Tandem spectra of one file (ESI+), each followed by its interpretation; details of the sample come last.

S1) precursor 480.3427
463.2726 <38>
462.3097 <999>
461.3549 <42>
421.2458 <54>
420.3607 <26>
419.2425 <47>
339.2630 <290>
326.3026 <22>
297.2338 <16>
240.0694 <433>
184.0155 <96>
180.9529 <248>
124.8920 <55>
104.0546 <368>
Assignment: Best ion formula, uncertain: C24H51NO6P+. A better scan would help confirm this. tR 8.0 min.

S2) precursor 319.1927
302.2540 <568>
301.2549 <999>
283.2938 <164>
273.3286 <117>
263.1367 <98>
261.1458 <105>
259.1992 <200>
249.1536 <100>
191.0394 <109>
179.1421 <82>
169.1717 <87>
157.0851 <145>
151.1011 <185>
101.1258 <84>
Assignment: Best ion formula, uncertain: C15H28NO6+. What was isolated is the M+1 isotope of that ion. tR 8.1 min.

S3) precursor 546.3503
546.3527 <205> = precursor
487.2786 <992> = C23H45NaO7P+
363.2862 <33>
341.3044 <699> = C21H41O3+
285.2788 <16>
146.9816 <999> = C2H5NaO4P+
104.1067 <32>
Assignment: Likely the lipid LPC 18:0 (C26H54NO7P, [M+Na]+). tR 8.6 min.

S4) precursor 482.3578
482.3591 <527> = precursor
464.3490 <12>
184.0730 <270> = C5H15NO4P+
124.9995 <51> = C2H6O4P+
104.1066 <999> = C5H14NO+
Assignment: Likely the lipid LPC O-16:0 (C24H52NO6P, [M+H]+). tR 8.1 min.

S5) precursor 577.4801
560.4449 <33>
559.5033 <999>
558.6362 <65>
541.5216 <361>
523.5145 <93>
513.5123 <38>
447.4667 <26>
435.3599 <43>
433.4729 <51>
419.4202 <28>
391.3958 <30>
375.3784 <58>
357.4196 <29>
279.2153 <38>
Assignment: Ion formula C36H65O5+; adduct and structure open. A better scan would help confirm this. Much of the strong signal is not assigned to this ion. tR 8.3 min.

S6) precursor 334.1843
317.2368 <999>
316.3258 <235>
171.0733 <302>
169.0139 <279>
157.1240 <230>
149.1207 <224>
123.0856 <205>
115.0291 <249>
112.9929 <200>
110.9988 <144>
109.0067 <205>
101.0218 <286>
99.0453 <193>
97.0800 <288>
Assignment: Ion formula C15H28NO7+; adduct and structure open. A better scan would help confirm this. Much of the strong signal is not assigned to this ion. tR 8.7 min.

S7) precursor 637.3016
637.3038 <423> = precursor
581.2410 <999> = C29H43O8P2+
525.1787 <378> = C25H35O8P2+
469.1162 <45> = C21H27O8P2+
393.0853 <187> = C15H23O8P2+
337.0229 <75> = C11H15O8P2+
239.0460 <12>
147.1167 <13>
Assignment: Best ion formula, uncertain: C33H51O8P2+. Another ion of the same compound would help confirm this. tR 8.3 min.

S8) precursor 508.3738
491.2318 <92>
490.3600 <287>
489.3938 <62>
472.3731 <24>
464.3062 <23>
463.4547 <29>
462.4267 <24>
450.2350 <25>
449.4367 <101>
448.4825 <96>
445.3560 <25>
431.4050 <64>
183.9981 <115>
104.0348 <999> = C3H6NO3+
Assignment: Best ion formula, uncertain: C26H55NO6P+. tR 8.3 min.

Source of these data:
Organism or sample type: Homo sapiens
Mass spectrometer: LTQ Velos ETD
This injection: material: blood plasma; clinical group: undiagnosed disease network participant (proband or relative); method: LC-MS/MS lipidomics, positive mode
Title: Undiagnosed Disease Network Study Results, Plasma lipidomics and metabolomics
